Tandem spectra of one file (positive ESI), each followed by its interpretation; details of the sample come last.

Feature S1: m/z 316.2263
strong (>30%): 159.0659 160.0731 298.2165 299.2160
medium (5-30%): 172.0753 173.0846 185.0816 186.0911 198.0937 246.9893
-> Likely formula C20H29NO2 ([M+H]+, ion C20H30NO2+). Some main peaks are unassigned, so the spectrum may be mixed. Eluted at 6.1 min.

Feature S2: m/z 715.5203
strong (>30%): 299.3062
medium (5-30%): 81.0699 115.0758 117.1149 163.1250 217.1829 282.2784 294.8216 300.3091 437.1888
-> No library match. No formula scored well. Small ions: 115.0758 C6H11O2+, 81.0699 C6H9+. Eluted at 6.2 min.

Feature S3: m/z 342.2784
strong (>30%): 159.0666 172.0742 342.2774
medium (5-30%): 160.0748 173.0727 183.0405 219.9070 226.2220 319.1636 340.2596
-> Best ion formula, uncertain: C23H36NO+. Eluted at 8.3 min.

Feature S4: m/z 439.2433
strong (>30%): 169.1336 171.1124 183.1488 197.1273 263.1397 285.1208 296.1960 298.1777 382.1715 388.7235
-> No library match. Tentative formulas, best first: C22H35N2O7+ 0.22. Eluted at 4.2 min.

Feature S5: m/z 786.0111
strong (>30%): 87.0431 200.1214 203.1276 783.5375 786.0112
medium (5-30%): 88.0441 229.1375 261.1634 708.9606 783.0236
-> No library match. No formula scored well. Small ions: 87.0431 C4H7O2+. Eluted at 10.4 min.

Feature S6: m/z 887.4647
strong (>30%): 383.2281 480.2817 887.4661 [C46H63N8O10+ precursor]
medium (5-30%): 337.2224 360.1916 365.2158 366.2166 481.2792 627.3522 772.3896 [C42H54N5O9+]
-> Best ion formula, uncertain: C46H63N8O10+. Another ion of the same compound would help confirm this. Eluted at 4.2 min.

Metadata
Organism listed for the study: Homo sapiens
Mass spectrometer: maXis
Study design: Clinical bacterial isolates from cystic fibrosis patients were grown on Todd Hewitt agar and profiled by LC-MS. Runs include isolates of several species plus blanks and mixed controls.
Preparation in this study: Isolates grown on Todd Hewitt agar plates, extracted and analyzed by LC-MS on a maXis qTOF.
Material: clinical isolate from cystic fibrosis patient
Medium: Todd Hewitt agar
Data set: CF Strains Todd Hewitt Agar
